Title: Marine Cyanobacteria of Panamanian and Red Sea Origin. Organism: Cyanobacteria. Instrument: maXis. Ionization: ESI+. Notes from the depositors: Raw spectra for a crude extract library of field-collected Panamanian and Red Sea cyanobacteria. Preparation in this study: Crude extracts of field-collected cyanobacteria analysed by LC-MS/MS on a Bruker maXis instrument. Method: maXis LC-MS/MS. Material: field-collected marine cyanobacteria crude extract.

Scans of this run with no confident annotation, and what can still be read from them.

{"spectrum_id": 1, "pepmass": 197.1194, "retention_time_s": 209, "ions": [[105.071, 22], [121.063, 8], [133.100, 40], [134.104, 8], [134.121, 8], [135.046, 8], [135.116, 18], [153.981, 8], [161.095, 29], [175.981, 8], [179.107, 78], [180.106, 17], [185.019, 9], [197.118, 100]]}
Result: [M+H]+ of C11H16O3; best candidate, uncertain: Loliolide, CC1(C)CC(O)CC2(C)OC(=O)C=C12. A better scan would help confirm this.
Peaks:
105.071 C8H9+
121.063 C8H9O+
133.100 C10H13+
135.116 C10H15+
161.095 C11H13O+
179.107 C11H15O2+
197.118 C11H17O3+ precursor
Chance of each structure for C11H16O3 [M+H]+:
0.56 Loliolide, CC1(C)CC(O)CC2(C)OC(=O)C=C12
0.44 other

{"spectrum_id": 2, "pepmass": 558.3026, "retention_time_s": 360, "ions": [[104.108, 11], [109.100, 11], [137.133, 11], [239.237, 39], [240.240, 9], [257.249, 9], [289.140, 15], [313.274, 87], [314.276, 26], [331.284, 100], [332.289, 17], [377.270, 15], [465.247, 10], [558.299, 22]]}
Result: Best ion formula, uncertain: C25H49O11S+. What was isolated is the M+1 isotope of that ion.

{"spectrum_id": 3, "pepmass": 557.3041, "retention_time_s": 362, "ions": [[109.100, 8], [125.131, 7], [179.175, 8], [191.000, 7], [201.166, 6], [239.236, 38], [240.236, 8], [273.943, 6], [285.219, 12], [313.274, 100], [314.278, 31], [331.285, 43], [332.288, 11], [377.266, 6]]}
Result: Ion C25H49O11S+, likely [M+H]+ of C25H48O11S; structure open. A better scan would help confirm this.
Peaks:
109.100 C8H13+
125.131 C9H17+
191.000 C6H7O5S+
239.236 C16H31O+
285.219 C20H29O+
313.274 C19H37O3+
331.285 C19H39O4+
377.266 C23H37O4+

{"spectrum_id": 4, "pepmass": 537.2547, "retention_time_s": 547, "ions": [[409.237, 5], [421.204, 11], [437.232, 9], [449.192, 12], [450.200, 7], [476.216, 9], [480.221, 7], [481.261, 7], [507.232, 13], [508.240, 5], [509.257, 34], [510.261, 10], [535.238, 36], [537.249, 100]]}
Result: Best ion formula, uncertain: C32H33N4O4+. A better scan would help confirm this.
Peaks:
421.204 C27H25N4O+
437.232 C28H29N4O+
480.221 C31H30NO4+
481.261 C30H33N4O2+
509.257 C31H33N4O3+
537.249 C32H33N4O4+ precursor

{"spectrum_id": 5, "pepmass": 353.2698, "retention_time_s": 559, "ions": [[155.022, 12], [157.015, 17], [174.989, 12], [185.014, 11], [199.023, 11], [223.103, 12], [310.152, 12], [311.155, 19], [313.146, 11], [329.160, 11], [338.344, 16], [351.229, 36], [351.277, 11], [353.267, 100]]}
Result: The ion is C19H38NaO4+. Another ion of the same compound would help confirm this. Some main peaks are unassigned, so the spectrum may be mixed.

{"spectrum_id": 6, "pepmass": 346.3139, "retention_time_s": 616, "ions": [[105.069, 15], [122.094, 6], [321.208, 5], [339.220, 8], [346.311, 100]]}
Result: Best ion formula, uncertain: C23H40NO+.

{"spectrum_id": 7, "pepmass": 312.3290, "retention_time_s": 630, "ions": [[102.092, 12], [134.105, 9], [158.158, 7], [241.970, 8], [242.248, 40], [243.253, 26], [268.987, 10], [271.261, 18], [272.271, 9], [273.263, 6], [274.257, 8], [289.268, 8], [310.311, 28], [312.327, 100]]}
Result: Ion C20H42NO+, likely [M+H]+ of C20H41NO; structure open.

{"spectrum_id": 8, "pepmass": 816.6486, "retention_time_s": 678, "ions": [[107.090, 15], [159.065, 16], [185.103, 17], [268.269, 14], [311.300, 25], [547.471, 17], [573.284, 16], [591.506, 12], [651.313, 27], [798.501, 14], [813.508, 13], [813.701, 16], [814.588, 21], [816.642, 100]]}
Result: Best ion formula, uncertain: C46H91NO8P+.

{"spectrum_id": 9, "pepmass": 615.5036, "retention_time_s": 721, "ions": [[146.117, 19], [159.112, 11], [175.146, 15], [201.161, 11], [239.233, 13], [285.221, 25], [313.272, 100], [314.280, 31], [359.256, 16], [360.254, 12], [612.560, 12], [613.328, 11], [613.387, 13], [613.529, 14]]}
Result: Best ion formula, uncertain: C39H67O5+.
Peaks:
285.221 C20H29O+
313.272 C19H37O3+
359.256 C23H35O3+

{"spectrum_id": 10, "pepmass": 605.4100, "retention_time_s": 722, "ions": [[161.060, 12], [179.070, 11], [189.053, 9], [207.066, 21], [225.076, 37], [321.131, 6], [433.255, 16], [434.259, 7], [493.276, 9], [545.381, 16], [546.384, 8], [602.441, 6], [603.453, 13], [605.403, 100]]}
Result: Best ion formula, uncertain: C33H58NaO8+.
Peaks:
161.060 C10H9O2+
179.070 C10H11O3+
207.066 C11H11O4+
225.076 C11H13O5+
433.255 C23H38NaO6+
493.276 C25H42NaO8+
545.381 C31H54NaO6+
605.403 C33H58NaO8+ precursor

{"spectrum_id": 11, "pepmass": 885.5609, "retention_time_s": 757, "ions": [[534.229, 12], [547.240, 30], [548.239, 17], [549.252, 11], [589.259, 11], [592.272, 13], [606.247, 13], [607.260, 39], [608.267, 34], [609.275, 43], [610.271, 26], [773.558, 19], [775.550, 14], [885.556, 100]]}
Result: Best ion formula, uncertain: C55H73N4O6+. Another ion of the same compound would help confirm this.
Peaks:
534.229 C34H32NO5+
547.240 C33H31N4O4+
548.239 C35H34NO5+
549.252 C33H33N4O4+
589.259 C38H37O6+
592.272 C37H38NO6+
607.260 C35H35N4O6+
609.275 C35H37N4O6+
885.556 C55H73N4O6+ precursor

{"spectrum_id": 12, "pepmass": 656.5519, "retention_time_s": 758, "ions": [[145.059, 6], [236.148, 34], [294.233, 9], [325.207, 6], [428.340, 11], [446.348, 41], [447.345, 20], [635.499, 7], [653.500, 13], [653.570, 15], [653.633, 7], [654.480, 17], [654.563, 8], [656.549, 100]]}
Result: Best ion formula, uncertain: C38H74NO7+.
